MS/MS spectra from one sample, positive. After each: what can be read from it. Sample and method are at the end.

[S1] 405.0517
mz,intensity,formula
69.069,3,
79.051,2,
95.085,5,
109.068,3,
121.098,2,
125.023,2,
185.041,36,C12H9S+
187.054,4,
210.183,2,
216.011,2,
219.004,19,
220.999,10,
250.977,6,
255.153,2,
260.063,6,
262.081,5,
265.072,2,
283.259,4,
296.035,8,
298.042,5,
328.013,76,C18H13ClS2+•
330.011,24,
355.330,2,
368.334,2,
391.180,2,
402.409,2,
403.339,3,
405.051,100,precursor
ID: Likely formula C24H18ClS2 ([M]+, ion C24H18ClS2+). tR 10.4 min.
Structure candidates for C24H18ClS2 [M]+, most likely first: Clc1ccc(Sc2ccc([S+](c3ccccc3)c3ccccc3)cc2)cc1 (in silico) (0.18); (4-chlorophenyl)-phenyl-(4-phenylsulfanylphenyl)sulfanium, Clc1ccc([S+](c2ccccc2)c2ccc(Sc3ccccc3)cc2)cc1 (0.08); something else (0.74)

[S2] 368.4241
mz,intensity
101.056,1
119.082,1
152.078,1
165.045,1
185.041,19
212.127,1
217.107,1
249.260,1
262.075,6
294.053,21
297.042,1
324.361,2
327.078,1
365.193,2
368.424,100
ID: Best ion formula, uncertain: C25H54N+. A better scan would help confirm this. tR 10.4 min.

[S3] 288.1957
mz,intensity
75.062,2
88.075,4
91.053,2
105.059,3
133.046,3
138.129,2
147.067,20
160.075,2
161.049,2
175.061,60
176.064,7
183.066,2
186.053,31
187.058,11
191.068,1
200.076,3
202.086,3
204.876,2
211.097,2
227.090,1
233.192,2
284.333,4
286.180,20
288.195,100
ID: Ion formula C18H26NO2+; adduct and structure open. A better scan would help confirm this. tR 10.4 min.

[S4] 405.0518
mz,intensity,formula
68.996,3,
89.057,2,
108.964,2,
139.076,2,
153.126,3,
160.112,2,
178.166,2,
185.042,41,C12H9S+
186.049,9,C12H10S+•
215.125,2,
219.002,27,C12H8ClS+
221.000,10,
246.052,2,
250.974,8,C12H8ClS2+
261.072,8,C18H13S+
262.082,5,
283.266,5,
295.034,5,C18H12ClS+
296.044,10,
298.039,6,
312.325,2,
328.014,84,C18H13ClS2+•
330.010,32,
331.014,13,
332.009,6,
401.350,2,
403.355,2,
405.052,100,precursor
ID: Likely formula C24H18ClS2 ([M]+, ion C24H18ClS2+). tR 10.4 min.
Structure candidates for C24H18ClS2 [M]+, most likely first: Clc1ccc(Sc2ccc([S+](c3ccccc3)c3ccccc3)cc2)cc1 (in silico) (0.18); (4-chlorophenyl)-phenyl-(4-phenylsulfanylphenyl)sulfanium, Clc1ccc([S+](c2ccccc2)c2ccc(Sc3ccccc3)cc2)cc1 (0.08); something else (0.74)

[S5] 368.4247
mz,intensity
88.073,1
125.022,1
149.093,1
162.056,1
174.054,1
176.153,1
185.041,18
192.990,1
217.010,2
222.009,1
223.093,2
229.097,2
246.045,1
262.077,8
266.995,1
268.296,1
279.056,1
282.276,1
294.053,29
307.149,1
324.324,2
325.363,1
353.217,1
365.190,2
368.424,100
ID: Best ion formula, uncertain: C25H54N+. A better scan would help confirm this. tR 10.4 min.

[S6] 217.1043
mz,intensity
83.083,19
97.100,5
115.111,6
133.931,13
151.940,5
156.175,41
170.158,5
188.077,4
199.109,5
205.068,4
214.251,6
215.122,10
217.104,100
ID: Low-mass fragments fit 97.100 C7H13+. Formula: undetermined. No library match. tR 10.4 min.

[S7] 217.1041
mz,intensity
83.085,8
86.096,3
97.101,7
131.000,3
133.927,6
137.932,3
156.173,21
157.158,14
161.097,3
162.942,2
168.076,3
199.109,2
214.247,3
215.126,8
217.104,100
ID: Low-mass fragments fit 86.096 C5H12N+. Formula: undetermined. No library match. tR 10.4 min.

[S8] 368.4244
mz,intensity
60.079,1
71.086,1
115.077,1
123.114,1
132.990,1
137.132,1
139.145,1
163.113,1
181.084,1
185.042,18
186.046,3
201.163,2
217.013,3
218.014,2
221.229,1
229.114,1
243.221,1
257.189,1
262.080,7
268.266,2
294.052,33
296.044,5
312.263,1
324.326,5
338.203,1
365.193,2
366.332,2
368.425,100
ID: Best ion formula, uncertain: C25H54N+. A better scan would help confirm this. tR 10.4 min.

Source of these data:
Sample origin: Pseudomonas aeruginosa
Instrument: impact
Study design: Pseudomonas aeruginosa PAO1 was grown statically for 72 h in synthetic cystic fibrosis sputum medium (SCFM1) with or without 0.5% porcine gastric mucin. The study asks how mucin changes secondary metabolite production, including siderophores. Uninoculated medium controls and standard mixes were also run.
Sample metadata: time: 72 h; strain: PAO1; medium: SCFM1
Project: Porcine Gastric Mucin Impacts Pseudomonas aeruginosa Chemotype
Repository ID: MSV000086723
